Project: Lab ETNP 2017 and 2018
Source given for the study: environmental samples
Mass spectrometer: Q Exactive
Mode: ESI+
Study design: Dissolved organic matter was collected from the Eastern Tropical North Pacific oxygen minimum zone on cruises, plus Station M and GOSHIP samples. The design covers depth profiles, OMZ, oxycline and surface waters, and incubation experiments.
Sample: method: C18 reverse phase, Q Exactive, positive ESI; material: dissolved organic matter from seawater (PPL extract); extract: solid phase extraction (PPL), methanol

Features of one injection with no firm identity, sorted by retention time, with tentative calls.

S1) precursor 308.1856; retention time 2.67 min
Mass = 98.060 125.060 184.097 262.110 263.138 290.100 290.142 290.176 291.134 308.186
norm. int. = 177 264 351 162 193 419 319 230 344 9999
ion = [C5H8NO+] [C7H9O2+] [C9H14NO3+] - - - - [C17H24NO3+] - [precursor]
Best ion formula, uncertain: C17H26NO4+. This scan alone may not settle the call. (p = 0.80)

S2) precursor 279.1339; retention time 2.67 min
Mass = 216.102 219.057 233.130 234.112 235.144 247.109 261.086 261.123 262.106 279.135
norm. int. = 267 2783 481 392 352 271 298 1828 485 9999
Ion formula C14H19N2O4+; adduct and structure open. This scan alone may not settle the call.

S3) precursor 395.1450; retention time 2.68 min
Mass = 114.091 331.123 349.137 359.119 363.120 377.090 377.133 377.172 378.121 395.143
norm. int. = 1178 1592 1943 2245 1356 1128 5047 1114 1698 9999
Best ion formula, uncertain: C18H23N2O8+. This scan alone may not settle the call.

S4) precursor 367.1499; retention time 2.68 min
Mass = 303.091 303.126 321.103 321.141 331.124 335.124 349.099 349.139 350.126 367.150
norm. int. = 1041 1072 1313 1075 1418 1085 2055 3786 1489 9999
Ion formula C17H23N2O7+; adduct and structure open. This scan alone may not settle the call.

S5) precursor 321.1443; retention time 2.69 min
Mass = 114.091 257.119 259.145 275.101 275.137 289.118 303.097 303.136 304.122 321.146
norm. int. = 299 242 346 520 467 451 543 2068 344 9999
Ion formula C16H21N2O5+; adduct and structure open. This scan alone may not settle the call.

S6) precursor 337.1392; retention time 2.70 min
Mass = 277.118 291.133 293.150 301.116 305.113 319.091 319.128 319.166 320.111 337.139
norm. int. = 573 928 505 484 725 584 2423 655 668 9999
ion = [C14H17N2O4+] - [C15H21N2O4+] - [C15H17N2O5+] - [C16H19N2O5+] - - [precursor]
Best ion formula, uncertain: C16H21N2O6+. (p = 0.90)

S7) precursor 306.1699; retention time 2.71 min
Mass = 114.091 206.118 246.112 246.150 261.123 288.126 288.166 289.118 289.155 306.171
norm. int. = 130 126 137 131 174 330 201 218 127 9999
Best ion formula, uncertain: C17H24NO4+.

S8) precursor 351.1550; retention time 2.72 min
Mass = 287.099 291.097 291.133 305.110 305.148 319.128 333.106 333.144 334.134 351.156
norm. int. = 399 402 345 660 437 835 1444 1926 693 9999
ion = - [C14H15N2O5+] [C15H19N2O4+] - - - - [C17H21N2O5+] - [precursor]
Best ion formula, uncertain: C17H23N2O6+. (p = 0.85)
